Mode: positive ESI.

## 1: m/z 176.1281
76.928 18
84.960 173
85.029 423 C4H5O2+
93.901 14
106.992 27
117.055 358 C5H9O3+
125.003 15
125.987 13
133.927 17
134.887 86
134.928 25
152.897 15
152.938 33
176.128 999 C8H18NO3+ precursor
Assignment: Composition C8H18NO3+; not identified further. This scan alone may not settle the call. Retention 45 s.

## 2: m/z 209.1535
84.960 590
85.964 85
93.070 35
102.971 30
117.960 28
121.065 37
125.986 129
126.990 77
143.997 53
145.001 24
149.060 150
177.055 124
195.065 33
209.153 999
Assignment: Tentative composition C13H21O2+. This scan alone may not settle the call. Retention 337 s.

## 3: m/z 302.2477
109.052 18
110.060 15
122.060 43 C7H8NO+
136.076 22 C8H10NO+
219.898 37
237.908 74
246.185 424 C16H24NO+
302.248 999 C20H32NO+ precursor
Assignment: Tentative composition C20H32NO+. Retention 288 s.

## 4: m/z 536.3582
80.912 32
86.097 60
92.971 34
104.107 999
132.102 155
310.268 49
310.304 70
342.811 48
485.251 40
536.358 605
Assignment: Candidate ion formulas, none certain: C30H50NO7+ 0.53. If right, neutral C30H49NO7, [M+H]+. Under C30H50NO7+: assigned ions: 132.102 C6H14NO2+, 104.107 C5H14NO+, 86.097 C5H12N+. Retention 302 s.

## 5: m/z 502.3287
80.050 165 C5H6N+
106.065 344 C7H8N+
124.076 999 C7H10NO+
125.000 50 C2H6O4P+
204.042 70 C7H11NO4P+
502.329 98 C26H49NO6P+ precursor
Assignment: Likely CCCCCCCCCCCCCCCCOCC(O)COP(=O)(O)OCC[n+]1ccccc1 or a close isomer (C26H49NO6P, [M]+). Retention 361 s.
Ranked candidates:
- CCCCCCCCCCCCCCCCOCC(O)COP(=O)(O)OCC[n+]1ccccc1 as [M]+, p=72%
- CCCCCCCCCCCCCCCOCCOCCOP(=O)([O-])OCC[n+]1ccccc1 as [M+H]+, p=4%
- not listed, p=24%

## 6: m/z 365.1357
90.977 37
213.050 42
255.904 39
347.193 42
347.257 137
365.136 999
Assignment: Composition C20H22NaO5+; not identified further. This ion alone may not settle the call. Retention 391 s.

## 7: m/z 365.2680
81.070 23 C6H9+
90.977 17
93.070 18 C7H9+
95.086 14
105.070 13
107.086 16
109.102 14
111.044 39 C6H7O2+
121.101 13
135.117 19 C10H15+
145.100 19
147.117 14
173.055 15
305.247 98
310.324 15
319.263 38
347.195 19
347.258 402 C22H35O3+
365.268 999 C22H37O4+ precursor
Assignment: C22H37O4+; most likely C22H36O4 as [M+H]+. No structure assigned. Retention 388 s.

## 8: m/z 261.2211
81.070 136 C6H9+
93.071 209 C7H9+
95.086 116 C7H11+
105.070 76 C8H9+
107.086 101 C8H11+
109.102 98 C8H13+
119.086 80 C9H11+
121.101 197 C9H13+
131.086 207 C10H11+
133.101 128 C10H13+
135.116 85 C10H15+
145.101 135 C11H13+
147.117 140 C11H15+
159.117 238 C12H15+
161.132 139 C12H17+
163.148 133 C12H19+
173.132 270 C13H17+
175.148 75 C13H19+
187.148 123 C14H19+
201.164 74 C15H21+
243.210 999 C18H27+
261.221 689 C18H29O+ precursor
Assignment: Tentatively the lipid FA 18:3 (C18H30O2, [M+H-H2O]+). Retention 479 s.

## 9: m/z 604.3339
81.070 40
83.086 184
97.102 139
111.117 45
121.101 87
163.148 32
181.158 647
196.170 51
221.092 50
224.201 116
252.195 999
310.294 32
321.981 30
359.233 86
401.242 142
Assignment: Unassigned. Retention 288 s.

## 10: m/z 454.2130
192.057 94
310.265 31
310.307 41
333.202 39
349.135 156 C19H22N2NaOS+
351.150 95 C19H24N2NaOS+
362.167 147 C20H25N3NaS+
367.097 33
367.145 924
380.176 999 C20H27N3NaOS+
395.199 74
410.224 76 C22H33N3NaOS+
413.265 98
441.247 34
454.212 368 C23H33N3NaO3S+ precursor
Assignment: Tentative composition C23H33N3NaO3S+. This ion alone may not settle the call. Retention 279 s.

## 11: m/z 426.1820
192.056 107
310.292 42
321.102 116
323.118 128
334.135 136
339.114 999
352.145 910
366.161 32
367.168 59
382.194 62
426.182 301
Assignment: Candidate ion formulas, none certain: C26H24N3O3+ 0.08. Retention 252 s.

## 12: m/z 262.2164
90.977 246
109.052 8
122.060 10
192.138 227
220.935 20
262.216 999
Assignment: Tentative composition C17H28NO+. Retention 265 s.

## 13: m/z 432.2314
91.055 51 C7H7+
95.061 134 C5H7N2+
119.086 47 C9H11+
127.033 146 C5H7N2S+
131.086 73 C10H11+
143.085 74 C11H11+
163.033 54 C8H7N2S+
177.047 39
187.033 43 C10H7N2S+
189.048 43 C10H9N2S+
215.063 76 C12H11N2S+
231.023 47
231.060 48 C12H11N2OS+
244.169 106 C16H22NO+
279.879 43
301.135 38
301.173 68 C18H25N2S+
310.306 61
311.157 999 C19H23N2S+
329.168 862 C19H25N2OS+
355.147 889 C20H23N2O2S+
388.241 723 C22H34N3OS+
Assignment: Tentative composition C23H34N3O3S+. This scan alone may not settle the call. Retention 278 s.

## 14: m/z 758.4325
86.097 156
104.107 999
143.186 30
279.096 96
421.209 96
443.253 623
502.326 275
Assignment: Not annotated. Retention 334 s.

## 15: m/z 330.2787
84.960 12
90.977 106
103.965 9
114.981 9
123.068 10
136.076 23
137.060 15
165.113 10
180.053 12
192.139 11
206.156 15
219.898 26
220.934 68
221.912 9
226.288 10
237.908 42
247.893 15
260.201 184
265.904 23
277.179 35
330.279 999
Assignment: Unknown. Retention 294 s.

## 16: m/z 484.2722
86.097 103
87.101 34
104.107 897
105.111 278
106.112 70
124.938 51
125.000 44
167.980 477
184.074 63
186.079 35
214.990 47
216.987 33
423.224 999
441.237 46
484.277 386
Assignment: No confident match or formula. Retention 356 s.

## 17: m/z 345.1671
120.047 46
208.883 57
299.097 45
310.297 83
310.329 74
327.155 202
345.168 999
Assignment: Composition C18H26NaO5+; not identified further. This scan alone may not settle the call. Retention 264 s.

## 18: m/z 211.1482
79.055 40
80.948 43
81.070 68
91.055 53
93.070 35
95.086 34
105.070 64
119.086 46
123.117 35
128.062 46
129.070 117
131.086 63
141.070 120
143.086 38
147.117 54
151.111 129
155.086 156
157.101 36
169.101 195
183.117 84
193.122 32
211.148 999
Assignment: Mass differences fit C2H4 to 183.117, C3H6 to 169.101, C4H8 to 155.086, C5H8 to 143.086. Retention 264 s.

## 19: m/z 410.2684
90.977 25
149.974 15
237.257 21
312.159 153 C19H22NO3+
340.190 100 C21H26NO3+
382.238 157 C24H32NO3+
410.268 999 C26H36NO3+ precursor
Assignment: Tentative composition C26H36NO3+. Retention 287 s.
Ranked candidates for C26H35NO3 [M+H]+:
- CCOC(=O)c1ccc(N(c2cc(C(C)(C)C)c3c(c2)C(C)(C)CO3)C(C)C)cc1, p=16%
- CCOc1cncc(C2=CCC3C4CCC5COC(=O)CCC5(C)C4CCC23C)c1, p=4%
- CCOC(=O)c1ccc(N(c2cc3c(c(C(C)(C)C(C)C)c2)OCC3)C(C)C)cc1, p=4%
- not listed, p=76%

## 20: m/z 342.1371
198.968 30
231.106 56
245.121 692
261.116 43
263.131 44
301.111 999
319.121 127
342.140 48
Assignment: Reads as metal adduct ion. Retention 384 s.

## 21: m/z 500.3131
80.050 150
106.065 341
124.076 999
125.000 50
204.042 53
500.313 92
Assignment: Candidate ion formulas, none certain: C26H47NO6P+ 0.70. If right, neutral C26H46NO6P, [M+H]+. Under C26H47NO6P+: main product ions: 204.042 C7H11NO4P+, 125.000 C2H6O4P+, 124.076 C7H10NO+, 106.065 C7H8N+, 80.050 C5H6N+. Retention 336 s.

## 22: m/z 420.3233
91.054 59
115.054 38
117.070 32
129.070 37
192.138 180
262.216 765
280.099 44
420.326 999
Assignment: Unassigned. Retention 333 s.

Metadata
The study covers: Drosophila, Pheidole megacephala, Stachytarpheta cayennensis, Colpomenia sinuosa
Mass spectrometer: Q Exactive
Extract: methanol-water (4:1)
Method: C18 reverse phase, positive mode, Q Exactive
Material: insect
Latitude and longitude as deposited: 21.64 N, 158.07 W
Project: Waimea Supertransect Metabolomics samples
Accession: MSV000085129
